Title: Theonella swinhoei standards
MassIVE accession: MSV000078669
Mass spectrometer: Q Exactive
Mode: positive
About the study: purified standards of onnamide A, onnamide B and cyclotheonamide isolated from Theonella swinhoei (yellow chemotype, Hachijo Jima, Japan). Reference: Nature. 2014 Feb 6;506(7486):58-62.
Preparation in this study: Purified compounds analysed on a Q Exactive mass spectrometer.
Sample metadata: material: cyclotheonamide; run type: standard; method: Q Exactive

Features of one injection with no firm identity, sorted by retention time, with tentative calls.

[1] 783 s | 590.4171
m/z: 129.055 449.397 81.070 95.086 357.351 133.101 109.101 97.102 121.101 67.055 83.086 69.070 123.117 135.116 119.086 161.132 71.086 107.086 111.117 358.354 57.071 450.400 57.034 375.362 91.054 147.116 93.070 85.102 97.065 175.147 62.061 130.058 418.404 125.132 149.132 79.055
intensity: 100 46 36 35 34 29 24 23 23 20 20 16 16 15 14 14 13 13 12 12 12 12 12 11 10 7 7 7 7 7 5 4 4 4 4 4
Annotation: Ion formula probably C31H61NO7P+. Likely class: Glycerophospholipids.
Annotated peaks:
- m/z 57.034 C3H5O+
- m/z 57.071 C4H9+
- m/z 62.061 C2H8NO+
- m/z 67.055 C5H7+
- m/z 69.070 C5H9+
- m/z 71.086 C5H11+
- m/z 81.070 C6H9+
- m/z 83.086 C6H11+
- m/z 85.102 C6H13+
- m/z 91.054 C7H7+
- m/z 93.070 C7H9+
- m/z 95.086 C7H11+
- m/z 97.065 C6H9O+
- m/z 97.102 C7H13+
- m/z 107.086 C8H11+
- m/z 109.101 C8H13+
- m/z 111.117 C8H15+
- m/z 119.086 C9H11+
- m/z 121.101 C9H13+
- m/z 123.117 C9H15+
- m/z 125.132 C9H17+
- m/z 129.055 C6H9O3+
- m/z 133.101 C10H13+
- m/z 135.116 C10H15+
- m/z 357.351 C26H45+
- m/z 375.362 C26H47O+
- m/z 418.404 C28H52NO+

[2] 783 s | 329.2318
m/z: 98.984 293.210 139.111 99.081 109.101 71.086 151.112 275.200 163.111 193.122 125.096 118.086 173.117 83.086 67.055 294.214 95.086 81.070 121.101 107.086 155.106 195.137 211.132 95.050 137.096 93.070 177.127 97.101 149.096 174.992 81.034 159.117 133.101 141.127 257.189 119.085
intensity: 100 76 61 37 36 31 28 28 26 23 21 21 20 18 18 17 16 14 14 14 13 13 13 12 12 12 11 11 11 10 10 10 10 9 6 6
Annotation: The ion is C18H33O5+.
Annotated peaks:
- m/z 67.055 C5H7+
- m/z 71.086 C5H11+
- m/z 81.034 C5H5O+
- m/z 81.070 C6H9+
- m/z 83.086 C6H11+
- m/z 93.070 C7H9+
- m/z 95.050 C6H7O+
- m/z 95.086 C7H11+
- m/z 97.101 C7H13+
- m/z 99.081 C6H11O+
- m/z 107.086 C8H11+
- m/z 109.101 C8H13+
- m/z 119.085 C9H11+
- m/z 121.101 C9H13+
- m/z 125.096 C8H13O+
- m/z 133.101 C10H13+
- m/z 137.096 C9H13O+
- m/z 139.111 C9H15O+
- m/z 141.127 C9H17O+
- m/z 149.096 C10H13O+
- m/z 151.112 C10H15O+
- m/z 155.106 C9H15O2+
- m/z 159.117 C12H15+
- m/z 173.117 C9H17O3+
- m/z 177.127 C12H17O+
- m/z 195.137 C12H19O2+
- m/z 275.200 C18H27O2+ (loss of 3 H2O)

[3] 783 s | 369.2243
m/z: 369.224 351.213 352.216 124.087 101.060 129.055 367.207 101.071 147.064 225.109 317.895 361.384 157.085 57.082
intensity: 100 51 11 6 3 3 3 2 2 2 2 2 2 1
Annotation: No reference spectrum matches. No confident formula. Small ions: 124.087 C6H10N3+, 101.060 C5H9O2+.

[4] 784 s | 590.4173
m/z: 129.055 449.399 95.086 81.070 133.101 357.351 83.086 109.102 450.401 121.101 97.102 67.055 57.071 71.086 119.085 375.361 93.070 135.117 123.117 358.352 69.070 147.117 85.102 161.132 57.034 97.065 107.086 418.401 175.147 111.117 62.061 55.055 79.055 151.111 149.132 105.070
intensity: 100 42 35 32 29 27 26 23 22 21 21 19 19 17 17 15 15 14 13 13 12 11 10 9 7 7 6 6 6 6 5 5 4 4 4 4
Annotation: Ion formula probably C31H61NO7P+.
Annotated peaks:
- m/z 55.055 C4H7+
- m/z 57.034 C3H5O+
- m/z 57.071 C4H9+
- m/z 62.061 C2H8NO+
- m/z 67.055 C5H7+
- m/z 69.070 C5H9+
- m/z 71.086 C5H11+
- m/z 79.055 C6H7+
- m/z 81.070 C6H9+
- m/z 83.086 C6H11+
- m/z 85.102 C6H13+
- m/z 93.070 C7H9+
- m/z 95.086 C7H11+
- m/z 97.065 C6H9O+
- m/z 97.102 C7H13+
- m/z 107.086 C8H11+
- m/z 109.102 C8H13+
- m/z 111.117 C8H15+
- m/z 119.085 C9H11+
- m/z 121.101 C9H13+
- m/z 123.117 C9H15+
- m/z 129.055 C6H9O3+
- m/z 133.101 C10H13+
- m/z 135.117 C10H15+
- m/z 147.117 C11H15+
- m/z 161.132 C12H17+
- m/z 449.399 C29H53O3+

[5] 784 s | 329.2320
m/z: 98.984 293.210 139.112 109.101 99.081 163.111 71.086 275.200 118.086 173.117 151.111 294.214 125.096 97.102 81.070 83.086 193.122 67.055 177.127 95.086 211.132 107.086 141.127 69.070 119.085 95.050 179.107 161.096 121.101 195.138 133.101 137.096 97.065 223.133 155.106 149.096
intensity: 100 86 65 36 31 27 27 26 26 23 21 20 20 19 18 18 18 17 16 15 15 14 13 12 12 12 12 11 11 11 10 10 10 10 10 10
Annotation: The ion is C18H33O5+.
Annotated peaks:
- m/z 67.055 C5H7+
- m/z 69.070 C5H9+
- m/z 71.086 C5H11+
- m/z 81.070 C6H9+
- m/z 83.086 C6H11+
- m/z 95.050 C6H7O+
- m/z 95.086 C7H11+
- m/z 97.065 C6H9O+
- m/z 97.102 C7H13+
- m/z 99.081 C6H11O+
- m/z 107.086 C8H11+
- m/z 109.101 C8H13+
- m/z 119.085 C9H11+
- m/z 121.101 C9H13+
- m/z 125.096 C8H13O+
- m/z 133.101 C10H13+
- m/z 137.096 C9H13O+
- m/z 139.112 C9H15O+
- m/z 141.127 C9H17O+
- m/z 149.096 C10H13O+
- m/z 151.111 C10H15O+
- m/z 155.106 C9H15O2+
- m/z 161.096 C11H13O+
- m/z 173.117 C9H17O3+
- m/z 177.127 C12H17O+
- m/z 179.107 C11H15O2+
- m/z 195.138 C12H19O2+

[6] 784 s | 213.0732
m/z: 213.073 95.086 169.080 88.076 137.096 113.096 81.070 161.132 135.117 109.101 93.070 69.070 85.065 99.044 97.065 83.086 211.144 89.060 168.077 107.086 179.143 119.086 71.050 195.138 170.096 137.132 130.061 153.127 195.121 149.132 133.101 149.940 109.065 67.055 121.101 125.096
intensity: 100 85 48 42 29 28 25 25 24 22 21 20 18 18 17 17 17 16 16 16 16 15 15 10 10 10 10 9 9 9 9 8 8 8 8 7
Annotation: Ion formula probably C8H14NaO5+. This spectrum alone may not be enough to confirm it.
Annotated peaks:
- m/z 67.055 C5H7+
- m/z 69.070 C5H9+
- m/z 71.050 C4H7O+
- m/z 81.070 C6H9+
- m/z 83.086 C6H11+
- m/z 85.065 C5H9O+
- m/z 89.060 C4H9O2+
- m/z 93.070 C7H9+
- m/z 95.086 C7H11+
- m/z 97.065 C6H9O+
- m/z 99.044 C5H7O2+
- m/z 109.065 C7H9O+
- m/z 213.073 precursor

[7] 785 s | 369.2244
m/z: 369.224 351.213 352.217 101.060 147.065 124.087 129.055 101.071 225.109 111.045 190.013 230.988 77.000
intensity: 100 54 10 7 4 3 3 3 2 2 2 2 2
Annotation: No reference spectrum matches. No confident formula. Small ions: 101.060 C5H9O2+.

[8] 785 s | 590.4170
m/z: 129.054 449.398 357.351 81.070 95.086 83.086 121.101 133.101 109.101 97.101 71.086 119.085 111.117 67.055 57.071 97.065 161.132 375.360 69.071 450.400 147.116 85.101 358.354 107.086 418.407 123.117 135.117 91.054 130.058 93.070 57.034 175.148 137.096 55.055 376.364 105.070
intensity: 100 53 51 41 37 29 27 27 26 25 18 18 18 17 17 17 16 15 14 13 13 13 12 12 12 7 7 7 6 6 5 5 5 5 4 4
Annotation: Likely formula C31H60NO7P ([M+H]+, ion C31H61NO7P+).
Annotated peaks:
- m/z 55.055 C4H7+
- m/z 57.034 C3H5O+
- m/z 57.071 C4H9+
- m/z 67.055 C5H7+
- m/z 69.071 C5H9+
- m/z 71.086 C5H11+
- m/z 81.070 C6H9+
- m/z 83.086 C6H11+
- m/z 85.101 C6H13+
- m/z 91.054 C7H7+
- m/z 93.070 C7H9+
- m/z 95.086 C7H11+
- m/z 97.065 C6H9O+
- m/z 97.101 C7H13+
- m/z 107.086 C8H11+
- m/z 109.101 C8H13+
- m/z 111.117 C8H15+
- m/z 119.085 C9H11+
- m/z 121.101 C9H13+
- m/z 123.117 C9H15+
- m/z 129.054 C6H9O3+
- m/z 133.101 C10H13+
- m/z 135.117 C10H15+
- m/z 137.096 C9H13O+
- m/z 147.116 C11H15+
- m/z 161.132 C12H17+
- m/z 175.148 C13H19+
- m/z 357.351 C26H45+
- m/z 418.407 C28H52NO+
- m/z 449.398 C29H53O3+

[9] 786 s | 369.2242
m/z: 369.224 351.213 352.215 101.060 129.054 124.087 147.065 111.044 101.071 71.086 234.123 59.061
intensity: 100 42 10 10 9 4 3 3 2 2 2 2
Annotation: Likely formula C18H34O6 ([M+Na]+, ion C18H34NaO6+).

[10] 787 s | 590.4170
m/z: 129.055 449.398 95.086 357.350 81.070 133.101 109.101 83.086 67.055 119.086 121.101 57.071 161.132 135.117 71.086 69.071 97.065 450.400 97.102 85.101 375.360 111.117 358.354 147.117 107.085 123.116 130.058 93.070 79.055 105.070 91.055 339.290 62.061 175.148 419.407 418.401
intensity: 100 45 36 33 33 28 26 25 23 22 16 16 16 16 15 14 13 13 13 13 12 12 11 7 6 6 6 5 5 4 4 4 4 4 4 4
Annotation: Ion formula probably C31H61NO7P+.
Annotated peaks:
- m/z 57.071 C4H9+
- m/z 62.061 C2H8NO+
- m/z 67.055 C5H7+
- m/z 69.071 C5H9+
- m/z 71.086 C5H11+
- m/z 79.055 C6H7+
- m/z 81.070 C6H9+
- m/z 83.086 C6H11+
- m/z 85.101 C6H13+
- m/z 91.055 C7H7+
- m/z 93.070 C7H9+
- m/z 95.086 C7H11+
- m/z 97.065 C6H9O+
- m/z 97.102 C7H13+
- m/z 105.070 C8H9+
- m/z 107.085 C8H11+
- m/z 109.101 C8H13+
- m/z 111.117 C8H15+
- m/z 119.086 C9H11+
- m/z 121.101 C9H13+
- m/z 123.116 C9H15+
- m/z 129.055 C6H9O3+
- m/z 133.101 C10H13+
- m/z 135.117 C10H15+
- m/z 147.117 C11H15+
- m/z 161.132 C12H17+
- m/z 175.148 C13H19+
- m/z 339.290 C21H39O3+
- m/z 449.398 C29H53O3+

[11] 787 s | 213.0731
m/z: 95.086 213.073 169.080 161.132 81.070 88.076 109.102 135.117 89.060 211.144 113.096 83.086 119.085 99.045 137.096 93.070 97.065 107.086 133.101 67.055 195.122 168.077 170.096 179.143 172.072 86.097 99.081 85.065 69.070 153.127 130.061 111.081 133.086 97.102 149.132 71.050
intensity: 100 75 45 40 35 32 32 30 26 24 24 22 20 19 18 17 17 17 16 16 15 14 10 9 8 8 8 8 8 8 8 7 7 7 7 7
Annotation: Ion formula probably C8H14NaO5+. This spectrum alone may not be enough to confirm it.
Annotated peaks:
- m/z 67.055 C5H7+
- m/z 69.070 C5H9+
- m/z 71.050 C4H7O+
- m/z 81.070 C6H9+
- m/z 83.086 C6H11+
- m/z 85.065 C5H9O+
- m/z 89.060 C4H9O2+
- m/z 93.070 C7H9+
- m/z 95.086 C7H11+
- m/z 97.065 C6H9O+
- m/z 99.045 C5H7O2+
- m/z 99.081 C6H11O+
- m/z 111.081 C7H11O+
- m/z 133.086 C6H13O3+ (loss of C2HNaO2)
- m/z 213.073 precursor

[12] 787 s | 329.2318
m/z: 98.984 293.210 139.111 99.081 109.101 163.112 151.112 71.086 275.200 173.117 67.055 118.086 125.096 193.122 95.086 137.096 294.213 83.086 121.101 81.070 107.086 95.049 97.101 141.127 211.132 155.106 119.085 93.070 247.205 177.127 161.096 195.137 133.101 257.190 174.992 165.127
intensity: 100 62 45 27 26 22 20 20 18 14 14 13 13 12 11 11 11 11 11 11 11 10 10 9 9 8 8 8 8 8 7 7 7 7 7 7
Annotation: The ion is C18H33O5+.
Annotated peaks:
- m/z 67.055 C5H7+
- m/z 71.086 C5H11+
- m/z 81.070 C6H9+
- m/z 83.086 C6H11+
- m/z 93.070 C7H9+
- m/z 95.049 C6H7O+
- m/z 95.086 C7H11+
- m/z 97.101 C7H13+
- m/z 99.081 C6H11O+
- m/z 107.086 C8H11+
- m/z 109.101 C8H13+
- m/z 119.085 C9H11+
- m/z 121.101 C9H13+
- m/z 125.096 C8H13O+
- m/z 133.101 C10H13+
- m/z 137.096 C9H13O+
- m/z 139.111 C9H15O+
- m/z 141.127 C9H17O+
- m/z 151.112 C10H15O+
- m/z 155.106 C9H15O2+
- m/z 161.096 C11H13O+
- m/z 163.112 C11H15O+
- m/z 165.127 C11H17O+
- m/z 173.117 C9H17O3+
- m/z 247.205 C17H27O+ (loss of CH6O4)
- m/z 257.190 C18H25O+ (loss of H8O4)
- m/z 293.210 C18H29O3+ (loss of 2 H2O)

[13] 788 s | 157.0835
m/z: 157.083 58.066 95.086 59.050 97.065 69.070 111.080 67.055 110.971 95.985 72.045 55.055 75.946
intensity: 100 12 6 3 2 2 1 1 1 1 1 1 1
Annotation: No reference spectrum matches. No confident formula. Small ions: 59.050 C3H7O+.

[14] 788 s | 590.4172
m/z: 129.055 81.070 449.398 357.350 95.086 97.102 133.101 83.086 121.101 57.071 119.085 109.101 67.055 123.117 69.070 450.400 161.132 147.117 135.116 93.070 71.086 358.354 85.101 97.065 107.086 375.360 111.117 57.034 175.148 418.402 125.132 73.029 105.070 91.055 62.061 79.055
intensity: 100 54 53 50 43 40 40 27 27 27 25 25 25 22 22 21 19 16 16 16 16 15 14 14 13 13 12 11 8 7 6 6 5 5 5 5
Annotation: Ion formula probably C31H61NO7P+.
Annotated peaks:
- m/z 57.034 C3H5O+
- m/z 57.071 C4H9+
- m/z 62.061 C2H8NO+
- m/z 67.055 C5H7+
- m/z 69.070 C5H9+
- m/z 71.086 C5H11+
- m/z 73.029 C3H5O2+
- m/z 79.055 C6H7+
- m/z 81.070 C6H9+
- m/z 83.086 C6H11+
- m/z 85.101 C6H13+
- m/z 91.055 C7H7+
- m/z 93.070 C7H9+
- m/z 95.086 C7H11+
- m/z 97.065 C6H9O+
- m/z 97.102 C7H13+
- m/z 105.070 C8H9+
- m/z 107.086 C8H11+
- m/z 109.101 C8H13+
- m/z 111.117 C8H15+
- m/z 119.085 C9H11+
- m/z 121.101 C9H13+
- m/z 123.117 C9H15+
- m/z 125.132 C9H17+
- m/z 129.055 C6H9O3+
- m/z 133.101 C10H13+
- m/z 135.116 C10H15+
- m/z 147.117 C11H15+
- m/z 175.148 C13H19+
- m/z 449.398 C29H53O3+

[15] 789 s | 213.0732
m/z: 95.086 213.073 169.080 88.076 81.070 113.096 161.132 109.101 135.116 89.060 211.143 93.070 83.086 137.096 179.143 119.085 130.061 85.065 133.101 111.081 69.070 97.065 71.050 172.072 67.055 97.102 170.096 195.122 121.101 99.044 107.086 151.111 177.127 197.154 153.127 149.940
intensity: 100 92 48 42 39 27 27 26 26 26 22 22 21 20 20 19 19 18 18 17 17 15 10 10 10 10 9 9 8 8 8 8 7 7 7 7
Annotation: Ion formula probably C8H14NaO5+. This spectrum alone may not be enough to confirm it.
Annotated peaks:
- m/z 67.055 C5H7+
- m/z 69.070 C5H9+
- m/z 71.050 C4H7O+
- m/z 81.070 C6H9+
- m/z 83.086 C6H11+
- m/z 85.065 C5H9O+
- m/z 89.060 C4H9O2+
- m/z 93.070 C7H9+
- m/z 95.086 C7H11+
- m/z 97.065 C6H9O+
- m/z 99.044 C5H7O2+
- m/z 111.081 C7H11O+
- m/z 213.073 precursor

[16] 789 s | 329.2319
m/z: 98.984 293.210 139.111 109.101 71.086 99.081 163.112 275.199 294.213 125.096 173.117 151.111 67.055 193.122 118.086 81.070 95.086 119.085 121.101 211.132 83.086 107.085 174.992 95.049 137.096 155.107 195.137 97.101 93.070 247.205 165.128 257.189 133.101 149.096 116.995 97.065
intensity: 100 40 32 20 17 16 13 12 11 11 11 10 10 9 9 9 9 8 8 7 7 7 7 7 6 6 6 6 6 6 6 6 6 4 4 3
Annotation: The ion is C18H33O5+.
